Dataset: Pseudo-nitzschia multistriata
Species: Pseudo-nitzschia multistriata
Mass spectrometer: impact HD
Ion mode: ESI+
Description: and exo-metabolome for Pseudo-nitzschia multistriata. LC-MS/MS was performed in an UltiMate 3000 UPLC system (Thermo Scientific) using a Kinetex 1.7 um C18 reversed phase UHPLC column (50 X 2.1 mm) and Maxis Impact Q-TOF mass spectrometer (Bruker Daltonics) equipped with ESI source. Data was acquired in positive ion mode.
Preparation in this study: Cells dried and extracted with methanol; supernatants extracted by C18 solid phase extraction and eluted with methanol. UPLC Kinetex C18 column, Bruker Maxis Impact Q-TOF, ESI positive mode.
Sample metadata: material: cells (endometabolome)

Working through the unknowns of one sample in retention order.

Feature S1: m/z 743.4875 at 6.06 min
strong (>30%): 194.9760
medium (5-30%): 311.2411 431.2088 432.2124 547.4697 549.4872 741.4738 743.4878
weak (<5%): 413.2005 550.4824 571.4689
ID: Tentative composition C38H73NaO10P+. A better scan would help confirm this.

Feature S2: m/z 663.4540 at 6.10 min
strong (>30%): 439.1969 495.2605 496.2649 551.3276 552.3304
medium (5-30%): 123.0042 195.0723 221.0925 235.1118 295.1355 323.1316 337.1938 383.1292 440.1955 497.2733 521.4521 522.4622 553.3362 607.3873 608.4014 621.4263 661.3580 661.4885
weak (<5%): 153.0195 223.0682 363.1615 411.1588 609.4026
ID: Composition C42H64O4P+; not identified further. A better scan would help confirm this. Some main peaks are unassigned, so the spectrum may be mixed.

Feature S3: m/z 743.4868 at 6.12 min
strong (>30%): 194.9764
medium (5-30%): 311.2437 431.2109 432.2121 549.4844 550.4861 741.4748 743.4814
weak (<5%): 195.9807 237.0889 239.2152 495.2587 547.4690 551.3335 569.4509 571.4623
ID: Tentative composition C38H73NaO10P+. A better scan would help confirm this.

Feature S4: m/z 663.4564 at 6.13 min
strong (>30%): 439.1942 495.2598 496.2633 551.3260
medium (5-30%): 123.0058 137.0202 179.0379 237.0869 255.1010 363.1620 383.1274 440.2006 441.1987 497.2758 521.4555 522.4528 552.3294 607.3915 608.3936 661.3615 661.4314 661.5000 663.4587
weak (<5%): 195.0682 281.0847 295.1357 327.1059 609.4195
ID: Precursor loses C4H8 to 607.3915. Composition C42H64O4P+; not identified further. A better scan would help confirm this. Some main peaks are unassigned, so the spectrum may be mixed.

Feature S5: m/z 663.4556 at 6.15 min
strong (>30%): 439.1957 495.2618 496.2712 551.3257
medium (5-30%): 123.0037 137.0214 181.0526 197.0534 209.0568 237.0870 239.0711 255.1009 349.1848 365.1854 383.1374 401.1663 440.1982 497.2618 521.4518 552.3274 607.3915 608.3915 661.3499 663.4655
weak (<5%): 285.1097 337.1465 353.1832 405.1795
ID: Precursor loses C4H8 to 607.3915. Composition C42H64O4P+; not identified further. A better scan would help confirm this.

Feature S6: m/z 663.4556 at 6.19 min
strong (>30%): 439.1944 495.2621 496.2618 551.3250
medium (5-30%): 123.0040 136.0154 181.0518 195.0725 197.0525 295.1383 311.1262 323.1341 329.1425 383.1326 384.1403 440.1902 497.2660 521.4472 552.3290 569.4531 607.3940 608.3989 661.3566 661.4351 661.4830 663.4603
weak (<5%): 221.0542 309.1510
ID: Composition C42H64O4P+; not identified further. A better scan would help confirm this.

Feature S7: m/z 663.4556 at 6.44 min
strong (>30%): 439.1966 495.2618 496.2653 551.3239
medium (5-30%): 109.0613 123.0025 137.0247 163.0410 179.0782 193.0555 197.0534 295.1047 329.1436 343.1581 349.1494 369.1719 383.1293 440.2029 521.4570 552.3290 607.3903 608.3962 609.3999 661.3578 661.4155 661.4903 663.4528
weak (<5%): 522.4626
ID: Precursor loses C4H8 to 607.3903. Composition C42H64O4P+; not identified further. A better scan would help confirm this.

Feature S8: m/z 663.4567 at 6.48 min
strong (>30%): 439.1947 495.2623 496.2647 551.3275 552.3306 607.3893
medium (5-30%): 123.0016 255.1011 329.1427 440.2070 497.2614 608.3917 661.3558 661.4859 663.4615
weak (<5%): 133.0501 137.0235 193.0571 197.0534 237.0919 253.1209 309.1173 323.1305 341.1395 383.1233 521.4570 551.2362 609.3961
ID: Composition C42H64O4P+; not identified further. A better scan would help confirm this.
